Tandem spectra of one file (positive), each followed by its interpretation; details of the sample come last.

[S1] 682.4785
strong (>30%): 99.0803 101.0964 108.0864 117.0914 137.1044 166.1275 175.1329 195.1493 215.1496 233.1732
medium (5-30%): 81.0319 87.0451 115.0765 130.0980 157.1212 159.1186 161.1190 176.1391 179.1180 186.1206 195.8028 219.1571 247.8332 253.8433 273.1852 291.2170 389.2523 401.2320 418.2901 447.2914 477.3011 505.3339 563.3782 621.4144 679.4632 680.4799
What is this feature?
Low-mass fragments fit 130.0980 C5H12N3O+, 117.0914 C6H13O2+, 101.0964 C6H13O+, 99.0803 C6H11O+. Retention 563 s.

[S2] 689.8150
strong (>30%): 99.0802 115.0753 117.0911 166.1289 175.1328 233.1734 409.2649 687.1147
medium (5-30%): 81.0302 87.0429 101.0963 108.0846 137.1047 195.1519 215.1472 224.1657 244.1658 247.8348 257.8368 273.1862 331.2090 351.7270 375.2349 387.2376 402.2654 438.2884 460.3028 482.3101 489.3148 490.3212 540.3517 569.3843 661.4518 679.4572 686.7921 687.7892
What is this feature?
Low-mass fragments fit 117.0911 C6H13O2+, 115.0753 C6H11O2+, 101.0963 C6H13O+, 99.0802 C6H11O+. Retention 563 s.

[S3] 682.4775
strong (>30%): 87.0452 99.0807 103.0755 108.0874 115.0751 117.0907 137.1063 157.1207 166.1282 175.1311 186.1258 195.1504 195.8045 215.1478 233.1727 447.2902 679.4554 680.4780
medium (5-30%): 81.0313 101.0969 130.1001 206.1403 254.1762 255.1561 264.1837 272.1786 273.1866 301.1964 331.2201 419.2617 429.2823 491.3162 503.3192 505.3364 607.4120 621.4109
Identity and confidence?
Low-mass fragments fit 117.0907 C6H13O2+, 115.0751 C6H11O2+, 103.0755 C5H11O2+, 99.0807 C6H11O+. Retention 564 s.

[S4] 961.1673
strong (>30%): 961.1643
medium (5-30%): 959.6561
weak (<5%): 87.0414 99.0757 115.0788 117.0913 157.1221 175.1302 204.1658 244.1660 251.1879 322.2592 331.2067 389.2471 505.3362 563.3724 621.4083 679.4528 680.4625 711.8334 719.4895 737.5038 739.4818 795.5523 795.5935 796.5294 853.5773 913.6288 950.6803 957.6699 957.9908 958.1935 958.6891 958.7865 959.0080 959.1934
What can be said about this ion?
Low-mass fragments fit 157.1221 C9H17O2+, 117.0913 C6H13O2+. Retention 564 s.

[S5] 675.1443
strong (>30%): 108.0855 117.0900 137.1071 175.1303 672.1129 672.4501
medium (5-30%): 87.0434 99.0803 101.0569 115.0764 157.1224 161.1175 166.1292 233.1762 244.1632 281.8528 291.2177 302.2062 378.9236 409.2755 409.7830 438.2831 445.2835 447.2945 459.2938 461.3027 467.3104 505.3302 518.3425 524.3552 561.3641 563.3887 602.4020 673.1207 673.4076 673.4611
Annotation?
Low-mass fragments fit 161.1175 C8H17O3+, 157.1224 C9H17O2+, 137.1071 C8H13N2+, 99.0803 C6H11O+. Retention 564 s.

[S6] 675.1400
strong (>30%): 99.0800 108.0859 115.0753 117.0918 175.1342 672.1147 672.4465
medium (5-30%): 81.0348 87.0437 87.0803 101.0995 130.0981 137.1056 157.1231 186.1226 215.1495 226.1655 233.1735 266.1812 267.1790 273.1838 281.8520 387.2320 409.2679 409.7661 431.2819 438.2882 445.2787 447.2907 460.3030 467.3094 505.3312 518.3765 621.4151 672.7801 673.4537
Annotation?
Low-mass fragments fit 115.0753 C6H11O2+, 87.0803 C5H11O+, 87.0437 C4H7O2+. Retention 565 s.

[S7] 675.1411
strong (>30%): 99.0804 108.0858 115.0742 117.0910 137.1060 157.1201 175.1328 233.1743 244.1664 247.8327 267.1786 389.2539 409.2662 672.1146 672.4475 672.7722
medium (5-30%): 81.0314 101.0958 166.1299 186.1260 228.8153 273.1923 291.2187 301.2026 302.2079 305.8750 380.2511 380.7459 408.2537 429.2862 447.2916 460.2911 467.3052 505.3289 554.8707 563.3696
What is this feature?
Low-mass fragments fit 117.0910 C6H13O2+, 101.0958 C6H13O+, 99.0804 C6H11O+. Retention 566 s.

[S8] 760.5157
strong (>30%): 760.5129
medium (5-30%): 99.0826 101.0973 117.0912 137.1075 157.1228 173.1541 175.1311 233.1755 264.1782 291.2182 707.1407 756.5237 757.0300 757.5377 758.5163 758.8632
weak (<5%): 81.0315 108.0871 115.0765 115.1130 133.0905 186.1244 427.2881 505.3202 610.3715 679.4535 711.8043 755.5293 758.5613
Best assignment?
Low-mass fragments fit 173.1541 C10H21O2+, 137.1075 C8H13N2+, 117.0912 C6H13O2+. Retention 566 s.

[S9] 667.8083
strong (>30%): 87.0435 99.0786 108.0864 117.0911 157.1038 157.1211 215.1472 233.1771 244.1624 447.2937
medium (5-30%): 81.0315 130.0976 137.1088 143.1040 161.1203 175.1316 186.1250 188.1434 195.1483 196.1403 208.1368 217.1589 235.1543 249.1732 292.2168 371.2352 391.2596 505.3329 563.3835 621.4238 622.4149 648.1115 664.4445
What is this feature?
Low-mass fragments fit 130.0976 C5H12N3O+, 117.0911 C6H13O2+. Retention 566 s.

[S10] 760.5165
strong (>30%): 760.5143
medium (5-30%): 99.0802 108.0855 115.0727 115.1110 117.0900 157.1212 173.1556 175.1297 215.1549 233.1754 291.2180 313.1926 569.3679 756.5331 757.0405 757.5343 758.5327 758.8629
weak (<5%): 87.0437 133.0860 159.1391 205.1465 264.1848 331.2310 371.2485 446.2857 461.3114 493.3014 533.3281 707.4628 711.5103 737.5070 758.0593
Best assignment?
Low-mass fragments fit 133.0860 C6H13O3+, 99.0802 C6H11O+, 87.0437 C4H7O2+. Retention 567 s.

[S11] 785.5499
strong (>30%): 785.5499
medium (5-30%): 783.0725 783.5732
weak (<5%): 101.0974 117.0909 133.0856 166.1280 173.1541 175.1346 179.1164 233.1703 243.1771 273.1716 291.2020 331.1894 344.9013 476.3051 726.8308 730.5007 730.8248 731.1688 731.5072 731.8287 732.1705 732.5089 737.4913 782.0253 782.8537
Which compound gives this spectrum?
Low-mass fragments fit 173.1541 C10H21O2+, 133.0856 C6H13O3+, 117.0909 C6H13O2+. Retention 568 s.

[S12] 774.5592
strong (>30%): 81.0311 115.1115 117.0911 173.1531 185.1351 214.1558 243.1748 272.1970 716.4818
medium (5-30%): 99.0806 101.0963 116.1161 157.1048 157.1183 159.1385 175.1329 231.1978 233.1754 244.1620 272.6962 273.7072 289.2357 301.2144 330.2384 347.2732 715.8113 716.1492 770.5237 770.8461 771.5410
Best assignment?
Low-mass fragments fit 117.0911 C6H13O2+, 115.1115 C7H15O+, 101.0963 C6H13O+, 99.0806 C6H11O+. Retention 569 s.

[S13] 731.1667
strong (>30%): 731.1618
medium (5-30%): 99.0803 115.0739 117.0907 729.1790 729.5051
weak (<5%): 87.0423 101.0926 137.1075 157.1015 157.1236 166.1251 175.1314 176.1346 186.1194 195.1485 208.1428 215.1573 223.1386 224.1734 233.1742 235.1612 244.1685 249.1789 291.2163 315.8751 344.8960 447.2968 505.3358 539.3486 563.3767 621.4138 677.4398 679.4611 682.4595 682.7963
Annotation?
Low-mass fragments fit 157.1015 C12H13+, 137.1075 C8H13N2+, 117.0907 C6H13O2+, 99.0803 C6H11O+. Retention 571 s.

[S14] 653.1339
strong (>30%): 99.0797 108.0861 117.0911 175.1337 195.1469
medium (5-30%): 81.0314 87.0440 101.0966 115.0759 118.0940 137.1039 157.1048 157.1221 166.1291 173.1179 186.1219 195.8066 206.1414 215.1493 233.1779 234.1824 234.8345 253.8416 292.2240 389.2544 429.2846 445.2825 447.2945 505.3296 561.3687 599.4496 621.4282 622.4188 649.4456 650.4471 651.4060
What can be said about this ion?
Low-mass fragments fit 157.1221 C9H17O2+, 117.0911 C6H13O2+, 87.0440 C4H7O2+. Retention 571 s.

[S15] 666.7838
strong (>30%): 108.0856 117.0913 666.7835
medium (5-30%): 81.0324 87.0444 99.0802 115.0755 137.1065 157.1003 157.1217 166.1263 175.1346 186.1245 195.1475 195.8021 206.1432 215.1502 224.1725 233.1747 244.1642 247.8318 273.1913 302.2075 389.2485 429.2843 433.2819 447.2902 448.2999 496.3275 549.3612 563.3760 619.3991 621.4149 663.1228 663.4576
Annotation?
Low-mass fragments fit 117.0913 C6H13O2+, 115.0755 C6H11O2+, 99.0802 C6H11O+, 87.0444 C4H7O2+. Retention 571 s.

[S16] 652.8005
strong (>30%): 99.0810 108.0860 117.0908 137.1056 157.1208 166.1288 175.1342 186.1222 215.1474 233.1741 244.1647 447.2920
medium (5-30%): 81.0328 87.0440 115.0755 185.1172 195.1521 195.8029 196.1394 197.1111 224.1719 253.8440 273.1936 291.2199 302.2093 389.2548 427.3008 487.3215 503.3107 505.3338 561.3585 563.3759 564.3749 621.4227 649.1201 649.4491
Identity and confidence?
Low-mass fragments fit 117.0908 C6H13O2+, 115.0755 C6H11O2+, 87.0440 C4H7O2+. Retention 572 s.
